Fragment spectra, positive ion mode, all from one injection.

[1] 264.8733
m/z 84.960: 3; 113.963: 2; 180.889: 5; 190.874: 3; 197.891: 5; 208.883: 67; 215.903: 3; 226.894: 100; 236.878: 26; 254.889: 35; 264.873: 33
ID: Reads as inorganic or metal-containing ion. tR 620 s.

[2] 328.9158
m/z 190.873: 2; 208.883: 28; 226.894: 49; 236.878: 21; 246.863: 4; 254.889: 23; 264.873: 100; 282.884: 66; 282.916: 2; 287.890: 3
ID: Reads as inorganic or metal-containing ion. tR 620 s.

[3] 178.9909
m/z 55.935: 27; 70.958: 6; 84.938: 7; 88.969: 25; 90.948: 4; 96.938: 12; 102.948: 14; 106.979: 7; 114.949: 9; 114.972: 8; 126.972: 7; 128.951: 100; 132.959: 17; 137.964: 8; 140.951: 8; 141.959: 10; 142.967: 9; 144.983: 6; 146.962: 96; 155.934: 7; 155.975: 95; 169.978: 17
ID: Reads as inorganic or metal-containing ion. tR 620 s.

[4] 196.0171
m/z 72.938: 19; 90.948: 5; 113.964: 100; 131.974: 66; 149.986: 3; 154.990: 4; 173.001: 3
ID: Reads as inorganic or metal-containing ion. tR 621 s.

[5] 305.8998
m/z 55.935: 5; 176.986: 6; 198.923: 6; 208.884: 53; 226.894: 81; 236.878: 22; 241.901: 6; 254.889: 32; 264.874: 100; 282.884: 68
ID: Reads as inorganic or metal-containing ion. tR 621 s.

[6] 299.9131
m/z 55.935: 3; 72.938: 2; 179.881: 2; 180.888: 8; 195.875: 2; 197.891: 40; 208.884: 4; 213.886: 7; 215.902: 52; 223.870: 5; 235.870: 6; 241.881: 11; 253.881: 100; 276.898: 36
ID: Reads as inorganic or metal-containing ion. tR 621 s.

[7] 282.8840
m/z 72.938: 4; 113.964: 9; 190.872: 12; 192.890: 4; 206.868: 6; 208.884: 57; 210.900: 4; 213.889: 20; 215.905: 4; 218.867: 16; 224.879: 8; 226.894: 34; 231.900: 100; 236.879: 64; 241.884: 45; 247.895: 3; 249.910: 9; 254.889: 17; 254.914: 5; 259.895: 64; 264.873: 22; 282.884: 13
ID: Reads as inorganic or metal-containing ion. tR 622 s.

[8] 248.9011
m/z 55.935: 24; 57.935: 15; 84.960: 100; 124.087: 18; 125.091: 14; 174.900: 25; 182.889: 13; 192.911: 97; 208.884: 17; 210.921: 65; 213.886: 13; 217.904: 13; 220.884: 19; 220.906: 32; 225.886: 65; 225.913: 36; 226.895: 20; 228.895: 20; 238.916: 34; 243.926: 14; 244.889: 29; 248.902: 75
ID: Reads as inorganic or metal-containing ion. tR 622 s.

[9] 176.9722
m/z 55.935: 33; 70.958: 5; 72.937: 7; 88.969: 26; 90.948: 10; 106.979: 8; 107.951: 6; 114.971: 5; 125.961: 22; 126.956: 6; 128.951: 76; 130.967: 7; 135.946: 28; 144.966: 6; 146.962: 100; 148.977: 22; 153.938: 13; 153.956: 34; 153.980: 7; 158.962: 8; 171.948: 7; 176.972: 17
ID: Reads as inorganic or metal-containing ion. tR 623 s.

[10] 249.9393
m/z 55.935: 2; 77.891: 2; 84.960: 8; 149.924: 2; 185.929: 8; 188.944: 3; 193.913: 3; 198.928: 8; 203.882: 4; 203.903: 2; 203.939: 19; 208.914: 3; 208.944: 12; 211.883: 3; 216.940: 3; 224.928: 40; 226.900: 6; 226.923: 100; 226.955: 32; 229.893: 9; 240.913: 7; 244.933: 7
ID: Reads as inorganic or metal-containing ion. tR 623 s.

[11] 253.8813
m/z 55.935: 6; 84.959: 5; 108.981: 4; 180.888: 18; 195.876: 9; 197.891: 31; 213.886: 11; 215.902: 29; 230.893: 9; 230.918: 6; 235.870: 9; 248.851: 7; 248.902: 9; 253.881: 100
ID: Reads as inorganic or metal-containing ion. tR 624 s.

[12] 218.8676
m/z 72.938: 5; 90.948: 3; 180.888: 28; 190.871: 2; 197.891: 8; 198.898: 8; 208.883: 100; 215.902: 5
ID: Reads as inorganic or metal-containing ion. tR 625 s.

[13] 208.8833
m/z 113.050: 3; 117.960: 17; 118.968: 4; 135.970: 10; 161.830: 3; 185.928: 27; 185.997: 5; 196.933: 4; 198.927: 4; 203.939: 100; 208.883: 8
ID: Reads as inorganic or metal-containing ion. tR 625 s.

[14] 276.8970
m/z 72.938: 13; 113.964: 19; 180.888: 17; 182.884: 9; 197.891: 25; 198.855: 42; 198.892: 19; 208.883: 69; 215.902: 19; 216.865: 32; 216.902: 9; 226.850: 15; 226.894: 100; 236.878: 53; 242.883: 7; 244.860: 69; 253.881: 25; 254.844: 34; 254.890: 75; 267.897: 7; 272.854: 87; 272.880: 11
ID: Reads as inorganic or metal-containing ion. tR 626 s.

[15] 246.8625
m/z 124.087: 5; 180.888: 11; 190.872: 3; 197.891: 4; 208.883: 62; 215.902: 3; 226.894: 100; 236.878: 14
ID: Reads as inorganic or metal-containing ion. tR 626 s.

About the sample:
Sample origin: Homo sapiens
Mass spectrometer: Q Exactive
This injection: treatment: Rox diet; clinical group: rheumatoid arthritis; material: blood serum; time: 14 days after diet start
Project: Pilot Data - Human Rheumatoid arthritis
Tags: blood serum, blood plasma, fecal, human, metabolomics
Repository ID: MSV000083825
